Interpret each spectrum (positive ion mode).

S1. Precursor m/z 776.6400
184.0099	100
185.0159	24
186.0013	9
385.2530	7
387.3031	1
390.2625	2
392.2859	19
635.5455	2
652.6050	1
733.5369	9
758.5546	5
Tentative composition C44H91NO7P+. A better scan would help confirm this. Some main peaks are unassigned, so the spectrum may be mixed. Elutes at 3159 s.

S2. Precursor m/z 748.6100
184.0163	100	C7H7NO3P+
184.9904	11
185.9830	4
364.2362	17
385.2315	7
390.2595	1
510.4545	1
605.6252	2
606.7308	3
607.5656	20	C39H75O4+
730.5350	3
Tentative composition C42H87NO7P+. A better scan would help confirm this. Elutes at 3172 s.

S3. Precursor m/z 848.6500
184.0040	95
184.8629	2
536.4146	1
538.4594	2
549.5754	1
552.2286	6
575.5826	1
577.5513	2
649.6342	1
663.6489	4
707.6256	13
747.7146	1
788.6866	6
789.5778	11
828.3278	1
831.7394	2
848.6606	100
Precursor loses C3H9N to 789.5778, C2H8NO4P to 707.6256. Formula: undetermined. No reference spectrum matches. Elutes at 3199 s.

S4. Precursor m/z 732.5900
184.0132	40	C7H7NO3P+
339.2731	9
340.2675	16
341.2483	10	C23H33O2+
364.2440	3
365.2397	3
366.2973	2
368.3697	1
392.2761	41	C23H38NO4+
393.2728	66
394.2858	43
591.5778	100
592.6928	1
714.5704	21	C41H81NO6P+
A weak lead: LPE 36:1, C41H82NO7P, [M+H]+. Elutes at 3212 s.

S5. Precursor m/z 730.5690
339.2755	22
364.2513	6
367.2956	2
392.2789	100	C23H38NO4+
392.9611	4
712.5793	14
Ion formula C41H81NO7P+; adduct and structure open. Likely class: Glycerophospholipids. A better scan would help confirm this. Elutes at 3218 s.

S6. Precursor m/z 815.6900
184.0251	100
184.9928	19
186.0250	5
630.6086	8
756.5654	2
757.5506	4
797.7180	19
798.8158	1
Tentative composition C47H96N2O6P+. A better scan would help confirm this. Elutes at 3252 s.

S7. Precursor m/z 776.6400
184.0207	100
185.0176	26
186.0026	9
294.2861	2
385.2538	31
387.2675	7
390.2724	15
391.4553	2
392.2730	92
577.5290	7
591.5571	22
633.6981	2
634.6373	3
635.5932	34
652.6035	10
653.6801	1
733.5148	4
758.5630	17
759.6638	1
Tentative composition C44H91NO7P+. A better scan would help confirm this. Elutes at 3347 s.

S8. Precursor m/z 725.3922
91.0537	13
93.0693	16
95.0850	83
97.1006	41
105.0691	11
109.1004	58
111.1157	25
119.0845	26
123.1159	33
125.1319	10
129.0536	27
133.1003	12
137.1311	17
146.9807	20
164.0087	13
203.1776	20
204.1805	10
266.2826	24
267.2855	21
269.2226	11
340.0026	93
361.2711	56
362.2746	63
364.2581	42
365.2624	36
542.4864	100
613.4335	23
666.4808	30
Low-mass fragments fit 125.1319 C9H17+, 111.1157 C8H15+, 97.1006 C7H13+. Formula: undetermined. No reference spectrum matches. Elutes at 3370 s.

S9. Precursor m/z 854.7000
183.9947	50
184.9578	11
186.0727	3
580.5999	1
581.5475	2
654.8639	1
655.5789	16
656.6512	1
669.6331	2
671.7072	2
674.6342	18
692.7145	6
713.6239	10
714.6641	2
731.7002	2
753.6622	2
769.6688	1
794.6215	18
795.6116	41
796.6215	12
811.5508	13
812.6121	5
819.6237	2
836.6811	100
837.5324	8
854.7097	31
Tentative composition C50H96NO9+. Another ion of the same compound would help confirm this. Elutes at 3397 s.

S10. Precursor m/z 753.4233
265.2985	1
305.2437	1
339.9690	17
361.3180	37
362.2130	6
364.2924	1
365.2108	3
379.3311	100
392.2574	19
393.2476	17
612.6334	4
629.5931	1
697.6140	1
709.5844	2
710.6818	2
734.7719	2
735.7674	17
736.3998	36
Precursor loses NH3 to 736.3998. Ranked ion formulas (unconfirmed): C37H61N4O12+, score 0.33; C40H62N2NaO10+, score 0.22. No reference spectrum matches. Elutes at 3518 s.

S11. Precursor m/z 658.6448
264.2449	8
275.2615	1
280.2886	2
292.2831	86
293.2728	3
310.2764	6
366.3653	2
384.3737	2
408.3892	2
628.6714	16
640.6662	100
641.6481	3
Tentative composition C44H84NO2+. A better scan would help confirm this. Some main peaks are unassigned, so the spectrum may be mixed. Elutes at 3609 s.

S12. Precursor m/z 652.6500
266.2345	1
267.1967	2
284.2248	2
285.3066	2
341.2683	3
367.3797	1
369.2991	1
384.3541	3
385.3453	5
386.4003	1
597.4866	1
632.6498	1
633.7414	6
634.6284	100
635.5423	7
Ranked ion formulas (unconfirmed): C42H86NO3+, score 0.15. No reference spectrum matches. Elutes at 3650 s.

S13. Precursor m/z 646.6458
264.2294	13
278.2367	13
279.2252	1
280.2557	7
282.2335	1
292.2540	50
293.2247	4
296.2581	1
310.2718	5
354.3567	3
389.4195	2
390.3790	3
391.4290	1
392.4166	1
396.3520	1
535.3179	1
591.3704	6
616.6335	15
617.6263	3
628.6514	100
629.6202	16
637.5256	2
Tentative composition C43H84NO2+. A better scan would help confirm this. Some main peaks are unassigned, so the spectrum may be mixed. Elutes at 3738 s.

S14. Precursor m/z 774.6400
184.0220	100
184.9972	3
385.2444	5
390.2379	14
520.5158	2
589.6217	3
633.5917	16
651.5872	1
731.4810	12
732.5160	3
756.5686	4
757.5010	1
Tentative composition C44H89NO7P+. Some main peaks are unassigned, so the spectrum may be mixed. Elutes at 3773 s.

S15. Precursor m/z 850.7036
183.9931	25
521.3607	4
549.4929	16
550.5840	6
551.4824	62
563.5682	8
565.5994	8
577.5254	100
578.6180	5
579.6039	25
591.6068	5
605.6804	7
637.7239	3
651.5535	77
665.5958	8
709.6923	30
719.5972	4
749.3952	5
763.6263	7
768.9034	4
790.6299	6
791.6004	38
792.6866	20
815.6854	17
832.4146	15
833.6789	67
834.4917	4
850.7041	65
Precursor loses NH3 to 833.6789, C2H8NO4P to 709.6923. Formula: undetermined. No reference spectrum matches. Elutes at 3856 s.

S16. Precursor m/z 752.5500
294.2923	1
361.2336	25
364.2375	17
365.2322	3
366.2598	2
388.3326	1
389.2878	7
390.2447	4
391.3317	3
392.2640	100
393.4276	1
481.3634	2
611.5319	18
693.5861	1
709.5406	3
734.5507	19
Tentative composition C43H79NO7P+. Elutes at 3876 s.

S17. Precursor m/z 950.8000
293.1800	3
294.2579	2
295.2782	1
311.2052	4
312.2023	5
313.2831	2
339.2713	2
340.2557	3
341.3949	1
602.5921	1
603.5693	31	C40H75O3+
604.5637	100	C39H74NO3+
605.5607	96	C43H73O+
606.4540	1
627.6686	2
649.5552	6	C44H73O3+
650.5313	24	C39H72NO6+
651.5472	31	C40H75O6+
915.8203	5
933.7956	70	C61H105O6+
Tentative composition C61H108NO6+. A better scan would help confirm this. Elutes at 4006 s.

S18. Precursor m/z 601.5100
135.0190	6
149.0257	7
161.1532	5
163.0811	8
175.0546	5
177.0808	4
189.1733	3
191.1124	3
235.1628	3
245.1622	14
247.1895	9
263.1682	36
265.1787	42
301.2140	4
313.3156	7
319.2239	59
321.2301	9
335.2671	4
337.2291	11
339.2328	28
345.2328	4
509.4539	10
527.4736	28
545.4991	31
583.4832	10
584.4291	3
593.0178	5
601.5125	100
Low-mass fragments fit 161.1532 C9H21O2+. Ranked ion formulas (unconfirmed): C34H69N2O6+, score 0.11. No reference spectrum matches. Elutes at 4066 s.

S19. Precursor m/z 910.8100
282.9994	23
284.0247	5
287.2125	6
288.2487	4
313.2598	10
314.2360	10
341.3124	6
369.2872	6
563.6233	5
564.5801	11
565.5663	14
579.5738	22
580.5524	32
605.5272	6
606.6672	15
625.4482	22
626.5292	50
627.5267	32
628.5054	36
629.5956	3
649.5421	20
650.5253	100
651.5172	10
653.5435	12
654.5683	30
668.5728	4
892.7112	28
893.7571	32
Tentative composition C59H108NO5+. Another ion of the same compound would help confirm this. Elutes at 4137 s.

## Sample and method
Species: Homo sapiens
Acquired on: LTQ Orbitrap Velos
Preparation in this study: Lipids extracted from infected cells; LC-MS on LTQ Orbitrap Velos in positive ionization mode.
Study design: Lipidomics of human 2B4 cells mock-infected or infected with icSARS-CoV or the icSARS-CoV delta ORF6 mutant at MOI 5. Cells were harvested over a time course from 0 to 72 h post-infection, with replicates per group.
Sample: treatment: icSARS-CoV delta ORF6 mutant infection; strain: 2B4; method: lipidomics, positive ionization, LTQ Orbitrap Velos; dose: MOI 5; time: 72 h post-infection; material: cells
Data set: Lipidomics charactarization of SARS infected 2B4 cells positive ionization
